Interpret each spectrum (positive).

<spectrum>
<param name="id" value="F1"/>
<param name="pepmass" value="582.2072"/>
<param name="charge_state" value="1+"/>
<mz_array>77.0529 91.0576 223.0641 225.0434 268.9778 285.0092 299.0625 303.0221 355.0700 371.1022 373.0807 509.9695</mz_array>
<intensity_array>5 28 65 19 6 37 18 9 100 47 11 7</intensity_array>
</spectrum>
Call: Likely siloxane background ion. RT = 666 s

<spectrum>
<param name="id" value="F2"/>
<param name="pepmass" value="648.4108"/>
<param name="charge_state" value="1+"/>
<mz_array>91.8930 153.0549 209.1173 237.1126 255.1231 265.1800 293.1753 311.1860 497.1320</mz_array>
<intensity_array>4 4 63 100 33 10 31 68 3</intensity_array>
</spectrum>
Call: Candidate ion formulas, none certain: C36H58NO9+ 0.77. RT = 648 s

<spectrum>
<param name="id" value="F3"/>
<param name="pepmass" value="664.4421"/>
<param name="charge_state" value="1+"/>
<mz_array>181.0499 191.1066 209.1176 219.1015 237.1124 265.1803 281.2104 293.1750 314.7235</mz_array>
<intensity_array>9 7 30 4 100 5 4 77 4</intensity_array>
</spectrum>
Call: Tentative composition C35H63NNaO9+. This ion alone may not settle the call. RT = 649 s

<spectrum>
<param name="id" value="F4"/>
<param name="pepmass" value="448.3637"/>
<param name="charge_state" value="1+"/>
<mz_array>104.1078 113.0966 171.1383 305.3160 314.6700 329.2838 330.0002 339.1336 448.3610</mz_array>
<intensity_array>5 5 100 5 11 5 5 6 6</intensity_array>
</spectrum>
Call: Tentative composition C24H50NO6+. RT = 662 s

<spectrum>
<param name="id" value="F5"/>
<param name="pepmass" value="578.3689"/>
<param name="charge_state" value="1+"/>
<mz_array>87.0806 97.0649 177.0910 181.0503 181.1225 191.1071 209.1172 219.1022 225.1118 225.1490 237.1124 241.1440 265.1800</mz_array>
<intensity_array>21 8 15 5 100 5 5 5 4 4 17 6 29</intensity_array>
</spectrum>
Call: Tentative composition C32H52NO8+. RT = 649 s

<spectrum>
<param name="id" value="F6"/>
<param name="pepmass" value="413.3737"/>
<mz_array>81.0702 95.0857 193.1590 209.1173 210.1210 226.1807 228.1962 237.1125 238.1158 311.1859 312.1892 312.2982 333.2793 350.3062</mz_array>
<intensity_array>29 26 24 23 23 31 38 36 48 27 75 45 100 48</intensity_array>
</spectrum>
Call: Small ions: 95.0857 C7H11+, 81.0702 C6H9+. RT = 638 s

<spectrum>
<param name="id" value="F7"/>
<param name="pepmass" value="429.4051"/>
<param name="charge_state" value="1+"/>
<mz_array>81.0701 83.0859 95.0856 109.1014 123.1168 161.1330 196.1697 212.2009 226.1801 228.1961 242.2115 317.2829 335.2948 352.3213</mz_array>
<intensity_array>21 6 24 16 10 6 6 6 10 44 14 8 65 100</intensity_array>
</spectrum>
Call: Small ions: 123.1168 C9H15+, 109.1014 C8H13+, 95.0856 C7H11+, 83.0859 C6H11+, 81.0701 C6H9+. Candidate ion formulas, none certain: C25H53N2O3+ 0.57. If right, neutral C25H52N2O3, [M+H]+. RT = 647 s

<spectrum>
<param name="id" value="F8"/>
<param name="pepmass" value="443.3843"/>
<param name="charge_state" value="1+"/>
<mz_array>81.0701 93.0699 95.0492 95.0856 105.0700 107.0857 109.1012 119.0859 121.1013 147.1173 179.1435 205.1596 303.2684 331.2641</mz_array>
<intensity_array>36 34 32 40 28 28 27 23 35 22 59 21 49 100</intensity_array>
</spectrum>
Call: Small ions: 121.1013 C9H13+, 95.0856 C7H11+, 95.0492 C6H7O+, 93.0699 C7H9+, 81.0701 C6H9+. Candidate ion formulas, none certain: C25H51N2O4+ 0.38. RT = 655 s

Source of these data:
Source given for the study: Ocean Environmental Samples
Mass spectrometer: Q Exactive
Method: Q Exactive
Setting: ocean, CCE P2107 cruise
Dataset: 220420 CCEP2107JA EnvMetabOrbi
